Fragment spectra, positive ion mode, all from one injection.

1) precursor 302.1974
102.0914:100[C5H12NO+] 302.1958:53[C15H28NO5+ precursor] 123.1169:26[C9H15+ loss of C6H13NO5] 86.0966:20[C5H12N+] 72.0812:14[C4H10N+] 84.0810:13[C5H10N+] 70.0655:13[C4H8N+] 103.0949:4 130.0864:4 285.1837:4 62.0606:4 81.0699:3 129.1023:3 128.1064:3 84.0446:3 147.1126:3 81.9815:3 206.8152:3 116.0712:3 71.9879:2 138.1274:2 95.0217:2
Annotation: Best ion formula, uncertain: C15H28NO5+. RT 0.7 min.
Ranked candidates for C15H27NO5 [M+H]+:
CC1(C)CC(OC(=O)CCC(=O)O)CC(C)(C)N1CCO: 18%
CCON1C(C)(C)CC(OC(=O)CCC(=O)O)CC1(C)C: 5%
none of these: 77%

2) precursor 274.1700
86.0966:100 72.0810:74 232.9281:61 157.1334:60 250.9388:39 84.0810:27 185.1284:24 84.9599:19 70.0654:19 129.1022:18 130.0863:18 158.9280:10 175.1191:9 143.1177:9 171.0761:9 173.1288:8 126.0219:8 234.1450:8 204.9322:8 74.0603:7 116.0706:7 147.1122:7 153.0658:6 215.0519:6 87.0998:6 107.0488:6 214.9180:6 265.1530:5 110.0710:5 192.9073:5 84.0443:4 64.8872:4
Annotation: Low-mass fragments fit 86.0966 C5H12N+, 84.0810 C5H10N+, 74.0603 C3H8NO+, 72.0810 C4H10N+, 70.0654 C4H8N+. Possible markers: 86.0966 (leucine or isoleucine immonium), 84.0810 (lysine or pipecolate immonium), 70.0654 (proline immonium). RT 0.7 min.

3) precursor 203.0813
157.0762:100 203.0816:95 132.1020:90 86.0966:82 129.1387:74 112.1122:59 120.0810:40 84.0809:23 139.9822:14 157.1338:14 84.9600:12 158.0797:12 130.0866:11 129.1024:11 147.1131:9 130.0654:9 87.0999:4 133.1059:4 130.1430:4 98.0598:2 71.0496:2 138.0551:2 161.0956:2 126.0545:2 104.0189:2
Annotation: Best ion formula, uncertain: C11H11N2O2+. This scan alone may not settle the call. Some main peaks are unassigned, so the spectrum may be mixed. RT 0.7 min.

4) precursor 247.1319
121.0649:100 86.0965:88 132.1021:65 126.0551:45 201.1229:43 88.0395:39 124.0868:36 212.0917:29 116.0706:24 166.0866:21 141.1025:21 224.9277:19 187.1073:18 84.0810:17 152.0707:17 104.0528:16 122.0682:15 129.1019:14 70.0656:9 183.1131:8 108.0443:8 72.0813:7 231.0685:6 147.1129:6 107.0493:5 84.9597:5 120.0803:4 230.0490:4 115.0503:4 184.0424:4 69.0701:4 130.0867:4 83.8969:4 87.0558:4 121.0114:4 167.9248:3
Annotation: Low-mass fragments fit 86.0965 C5H12N+, 84.0810 C5H10N+, 72.0813 C4H10N+, 70.0656 C4H8N+. Possible markers: 86.0965 (leucine or isoleucine immonium), 84.0810 (lysine or pipecolate immonium). RT 0.7 min.

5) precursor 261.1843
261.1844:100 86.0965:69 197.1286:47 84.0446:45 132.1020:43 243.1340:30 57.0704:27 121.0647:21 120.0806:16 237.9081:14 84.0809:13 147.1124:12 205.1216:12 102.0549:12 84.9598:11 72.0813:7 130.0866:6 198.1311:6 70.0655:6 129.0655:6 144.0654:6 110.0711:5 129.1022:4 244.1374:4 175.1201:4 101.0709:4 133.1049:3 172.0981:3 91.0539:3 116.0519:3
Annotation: Losses from the precursor: C4H8 to 205.1216. Low-mass fragments fit 86.0965 C5H12N+, 84.0809 C5H10N+, 72.0813 C4H10N+, 70.0655 C4H8N+, 57.0704 C4H9+. Possible markers: 86.0965 (leucine or isoleucine immonium), 84.0809 (lysine or pipecolate immonium). RT 0.7 min.

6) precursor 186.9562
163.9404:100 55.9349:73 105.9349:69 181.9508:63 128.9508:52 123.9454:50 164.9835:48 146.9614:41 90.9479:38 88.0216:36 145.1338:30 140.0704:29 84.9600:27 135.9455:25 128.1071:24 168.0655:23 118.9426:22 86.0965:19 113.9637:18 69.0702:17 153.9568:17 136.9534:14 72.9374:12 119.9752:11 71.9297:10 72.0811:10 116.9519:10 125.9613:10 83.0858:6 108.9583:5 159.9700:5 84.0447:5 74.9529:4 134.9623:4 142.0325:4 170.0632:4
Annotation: Likely inorganic or metal-containing ion. RT 0.8 min.

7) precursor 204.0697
186.0584:100[C8H12NO2S+ loss of H2O] 129.1387:82 112.1122:54[C7H14N+ loss of CO3S] 120.0809:51[C8H10N+ loss of H4O3S] 204.0691:33[C8H14NO3S+ precursor] 140.0527:32[C7H10NS+ loss of CH2O2 + H2O] 82.0653:30[C5H8N+ loss of C3H6O3S] 163.9402:24 84.0809:23[C5H10N+ loss of C3H4O3S] 139.9826:18 147.1131:17 86.0969:16[C5H12N+ loss of C3H2O3S] 132.0117:15[C4H6NO2S+ loss of C4H8O] 84.9599:14 181.9507:14 128.9505:12 86.0060:12[C3H4NS+ loss of C5H10O3] 146.9611:6 130.0862:5[C6H12NO2+ loss of C2H2OS] 132.1026:5[C6H14NO2+ loss of C2OS] 72.0813:5[C4H10N+ loss of C4H4O3S] 187.0611:5 73.0653:4[C4H9O+ loss of C4H5NO2S] 129.1017:4 130.1425:4 113.1157:4 162.0071:4 58.9955:4 157.0762:4 121.0846:3 105.9350:3 55.9349:3 86.9904:3 88.9685:3 113.9639:2 58.0659:2
Annotation: Best ion formula, uncertain: C8H14NO3S+. This spectrum alone may not be enough to confirm it. RT 0.8 min.

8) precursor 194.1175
194.1176:100[C11H16NO2+ precursor] 135.0440:50[C8H7O2+ loss of C3H9N] 58.0657:15[C3H8N+ loss of C8H8O2] 136.0477:4 170.9731:3 70.0655:3[C4H8N+ loss of C7H8O2] 176.1070:3[C11H14NO+ loss of H2O] 138.0662:3 141.9704:3 107.0492:2[C7H7O+ loss of C4H9NO] 97.0761:2 137.1074:1 89.0597:1 175.1232:1 148.1119:1 84.0811:1 109.9586:1 59.0735:1 97.0650:1 149.0595:1 169.9741:1 59.0497:1 188.9245:1 72.0812:1 107.0853:1 153.0550:1 84.9600:1 107.9602:1 109.0647:1
Annotation: Likely formula C11H16NO2 ([M]+, ion C11H16NO2+). RT 0.8 min.
Ranked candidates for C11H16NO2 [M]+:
(4-carboxyphenyl)methyl-trimethylazanium, C[N+](C)(C)Cc1ccc(C(=O)O)cc1: 55%
(3-carboxyphenyl)methyl-trimethylazanium, C[N+](C)(C)Cc1cccc(C(=O)O)c1: 6%
none of these: 39%

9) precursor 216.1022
121.0649:100[C8H9O+ loss of C5H5NO] 157.0263:29 216.1013:25[C13H14NO2+ precursor] 96.0445:25[C5H6NO+ loss of C8H8O] 84.9598:13 122.0680:11 158.9280:9 86.0966:8 176.9384:7 155.0705:6 93.0698:4 84.0810:4 129.1022:3 157.0762:3 192.9473:3 204.9329:3 158.0298:3 193.9484:2 72.0812:2 130.0864:2 102.9704:2 181.0864:2 203.0824:2 151.1691:2 56.9653:1 60.0813:1 91.0545:1
Annotation: Composition C13H14NO2+; not identified further. This scan alone may not settle the call. RT 0.8 min.

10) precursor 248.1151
248.1141:100[C11H14N5O2+ precursor] 230.1037:12[C11H12N5O+ loss of H2O] 84.9598:7 124.0870:5[C6H10N3+ loss of C5H4N2O2] 231.0685:5 192.9100:5 121.0649:4[C8H9O+ loss of C3H5N5O] 122.0681:4 107.0492:4[C7H7O+ loss of C4H7N5O] 224.9272:4 84.0808:3[C5H10N+ loss of C6H4N4O2] 70.0654:3[C4H8N+ loss of C7H6N4O2] 104.0529:2 174.9004:2 86.0964:2 217.0964:2 126.0550:2[C6H8NO2+ loss of C5H6N4] 116.0705:2[C5H10NO2+ loss of C6H4N4] 238.9159:2 215.0809:2 171.0653:1[C9H7N4+ loss of C2H7NO2] 220.9048:1 210.9217:1 130.0870:1 94.0867:1 79.0543:1[C6H7+ loss of C5H7N5O2] 75.9750:1 82.0447:1
Annotation: Best ion formula, uncertain: C11H14N5O2+. This scan alone may not settle the call. RT 0.8 min.

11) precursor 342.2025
342.2026:100[C16H28N3O5+ precursor] 110.0713:42[C5H8N3+] 296.1963:24[C15H26N3O3+ loss of CH2O2] 156.0769:19[C6H10N3O2+ loss of C10H18O3] 95.0605:7[C5H7N2+] 112.0869:4[C5H10N3+] 297.2031:4 298.2111:2[C15H28N3O3+ loss of CO2] 111.0747:2 83.0604:1 157.0805:1 86.0965:1 71.0495:1
Annotation: Likely formula C16H27N3O5 ([M+H]+, ion C16H28N3O5+). Likely class: Carboxylic acids and derivatives. RT 0.8 min.
Ranked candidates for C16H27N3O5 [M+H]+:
O=C(CC(O)CCCCCCCO)NC(Cc1cnc[nH]1)C(=O)O (in silico): 16%
none of these: 84%

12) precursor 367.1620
60.0449:100[C2H6NO+] 202.0823:58[C7H12N3O4+ loss of C9H11NO2] 157.0611:30[C6H9N2O3+] 120.0809:29[C8H10N+] 90.9766:25 185.0560:22[C7H9N2O4+ loss of C9H14N2O2] 115.0502:21[C4H7N2O2+] 304.1285:21[C15H18N3O4+ loss of CH5NO2] 72.0812:21[C4H10N+] 110.0715:18[C5H8N3+] 166.0858:9[C9H12NO2+] 84.0810:9[C5H10N+] 167.0451:8[C7H7N2O3+] 70.0656:7[C4H8N+] 174.0878:7[C6H12N3O3+ loss of C10H11NO3] 209.1400:6 246.0762:6[C13H12NO4+ loss of C3H11N3O2] 104.0677:5 70.0293:5[C3H4NO+] 151.0367:5 186.9038:4 175.0334:4 57.9203:4 115.8423:4
Annotation: [M+H]+ of C16H22N4O6; a weak lead is Ser-Asn-Phe, NC(=O)CC(NC(=O)C(N)CO)C(=O)NC(Cc1ccccc1)C(=O)O or something close to it. Likely class: Polypeptides. RT 0.9 min.
Ranked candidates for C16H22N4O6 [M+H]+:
Ser-Asn-Phe, NC(=O)CC(NC(=O)C(N)CO)C(=O)NC(Cc1ccccc1)C(=O)O: 56%
none of these: 44%

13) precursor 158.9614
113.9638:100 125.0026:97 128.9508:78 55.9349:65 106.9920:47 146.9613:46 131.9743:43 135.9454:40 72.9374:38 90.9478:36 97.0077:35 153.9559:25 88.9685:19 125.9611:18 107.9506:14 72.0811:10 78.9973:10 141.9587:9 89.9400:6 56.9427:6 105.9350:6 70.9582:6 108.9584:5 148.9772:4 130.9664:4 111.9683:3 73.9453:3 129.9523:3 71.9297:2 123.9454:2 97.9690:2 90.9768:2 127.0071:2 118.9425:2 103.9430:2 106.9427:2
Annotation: Likely inorganic or metal-containing ion. RT 0.9 min.

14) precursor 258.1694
140.0683:100 86.0966:75[C5H12N+ loss of C8H12O4] 258.1688:46[C13H24NO4+ precursor] 58.0656:44[C3H8N+] 72.0811:32[C4H10N+ loss of C9H14O4] 70.0655:27[C4H8N+ loss of C9H16O4] 84.0809:23[C5H10N+ loss of C8H14O4] 130.0863:19[C6H12NO2+ loss of C7H12O2] 234.9528:10 123.1170:10[C9H15+ loss of C4H9NO4] 147.1134:9 69.0703:7[C5H9+ loss of C8H15NO4] 129.1019:6 175.1189:6 84.9598:6 127.0863:5 141.0715:5 66.0107:4 74.0295:4
Annotation: Likely formula C13H23NO4 ([M+H]+, ion C13H24NO4+). This scan alone may not settle the call. RT 0.9 min.
Ranked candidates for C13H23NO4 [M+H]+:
4-oxo-4-(2,2,6,6-tetramethylpiperidin-4-yl)oxybutanoic acid, CC1(C)CC(OC(=O)CCC(=O)O)CC(C)(C)N1: 36%
COC(=O)CC(=O)OC1CC(C)(C)NC(C)(C)C1: 6%
none of these: 58%

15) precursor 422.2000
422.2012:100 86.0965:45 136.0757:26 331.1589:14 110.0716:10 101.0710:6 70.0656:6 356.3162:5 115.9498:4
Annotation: Low-mass fragments fit 101.0710 C4H9N2O+, 86.0965 C5H12N+, 70.0656 C4H8N+. Possible markers: 86.0965 (leucine or isoleucine immonium). Formula candidates: C23H28N5OS+, score 0.16. RT 0.9 min.

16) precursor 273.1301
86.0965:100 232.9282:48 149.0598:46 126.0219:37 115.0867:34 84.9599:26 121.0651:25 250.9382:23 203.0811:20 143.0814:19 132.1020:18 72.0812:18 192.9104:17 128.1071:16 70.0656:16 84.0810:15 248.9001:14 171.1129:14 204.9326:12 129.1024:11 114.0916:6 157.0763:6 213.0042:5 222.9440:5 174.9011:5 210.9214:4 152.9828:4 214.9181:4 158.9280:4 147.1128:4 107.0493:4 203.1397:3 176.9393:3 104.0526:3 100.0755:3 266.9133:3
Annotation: Low-mass fragments fit 115.0867 C5H11N2O+, 86.0965 C5H12N+, 84.0810 C5H10N+, 72.0812 C4H10N+, 70.0656 C4H8N+. Possible markers: 86.0965 (leucine or isoleucine immonium), 70.0656 (proline immonium). RT 1.0 min.

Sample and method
Species: Mus musculus
MS platform: Q Exactive
Preparation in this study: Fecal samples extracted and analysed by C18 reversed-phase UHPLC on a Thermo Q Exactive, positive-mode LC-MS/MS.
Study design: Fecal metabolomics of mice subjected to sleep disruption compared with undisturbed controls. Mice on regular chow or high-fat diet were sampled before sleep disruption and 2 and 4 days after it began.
Material: feces
Treatment: sleep disruption
Medium: high-fat diet
Time: day 4 of sleep disruption
Latitude and longitude as deposited: 42.06 N, 87.67 W
Strain: C57BL/6N
Method: C18 RP UHPLC, Q Exactive, positive mode
Project: ONR MouseStudy
